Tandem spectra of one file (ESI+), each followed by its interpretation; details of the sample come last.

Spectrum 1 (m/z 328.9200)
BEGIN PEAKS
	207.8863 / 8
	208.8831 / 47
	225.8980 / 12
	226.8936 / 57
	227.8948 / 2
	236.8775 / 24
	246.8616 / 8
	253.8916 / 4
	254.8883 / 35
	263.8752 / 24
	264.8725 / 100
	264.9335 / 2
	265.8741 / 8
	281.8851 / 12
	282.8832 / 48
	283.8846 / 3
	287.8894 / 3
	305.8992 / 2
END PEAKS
Likely inorganic or metal-containing ion. Estimated probability 0.80. Elutes at 12.0 min.

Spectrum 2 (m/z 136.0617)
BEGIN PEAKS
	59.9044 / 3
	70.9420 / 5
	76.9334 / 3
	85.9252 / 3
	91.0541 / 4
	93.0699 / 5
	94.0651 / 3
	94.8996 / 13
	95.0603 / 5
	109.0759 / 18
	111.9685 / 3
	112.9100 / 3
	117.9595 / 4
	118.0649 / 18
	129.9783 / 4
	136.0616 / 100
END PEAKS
Ion formula probably C5H6N5+. Elutes at 11.9 min.

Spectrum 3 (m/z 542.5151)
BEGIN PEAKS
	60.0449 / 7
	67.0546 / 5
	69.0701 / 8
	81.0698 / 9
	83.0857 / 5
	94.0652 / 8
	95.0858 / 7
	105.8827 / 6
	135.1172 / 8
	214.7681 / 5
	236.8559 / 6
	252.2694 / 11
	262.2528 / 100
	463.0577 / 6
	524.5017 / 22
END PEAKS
C33H68NO4+; most likely C33H67NO4 as [M+H]+. No structure assigned. This scan alone may not settle the call. Estimated probability 0.79. Elutes at 9.8 min.
Peak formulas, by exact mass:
- 524.5017 C33H66NO3+ loss of H2O
- 262.2528 C18H32N+
- 252.2694 C17H34N+
- 135.1172 C10H15+
- 95.0858 C7H11+
- 94.0652 C6H8N+
- 83.0857 C6H11+
- 81.0698 C6H9+
- 69.0701 C5H9+
- 67.0546 C5H7+
- 60.0449 C2H6NO+

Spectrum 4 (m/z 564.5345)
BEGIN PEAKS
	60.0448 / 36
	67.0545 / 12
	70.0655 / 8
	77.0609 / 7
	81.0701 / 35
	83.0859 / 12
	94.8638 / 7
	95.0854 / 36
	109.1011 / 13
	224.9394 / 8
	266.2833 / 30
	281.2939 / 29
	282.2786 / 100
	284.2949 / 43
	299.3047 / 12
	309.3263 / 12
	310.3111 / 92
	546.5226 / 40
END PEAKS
A weak lead: Cer 36:2;O2, C36H69NO3, [M+H]+. Estimated probability 0.64. Elutes at 10.2 min.
Peak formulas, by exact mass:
- 546.5226 C36H68NO2+ loss of H2O
- 310.3111 C20H40NO+
- 284.2949 C18H38NO+
- 282.2786 C18H36NO+
- 266.2833 C18H36N+
- 109.1011 C8H13+
- 95.0854 C7H11+
- 83.0859 C6H11+
- 81.0701 C6H9+
- 70.0655 C4H8N+
- 67.0545 C5H7+
- 60.0448 C2H6NO+

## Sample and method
Organism or sample type: Homo sapiens
Instrument: Q Exactive
Preparation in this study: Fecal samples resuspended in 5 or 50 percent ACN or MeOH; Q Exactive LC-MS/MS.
Sample: material: feces; extract: 50% methanol
Study: Fecal characterization test dataset
Repository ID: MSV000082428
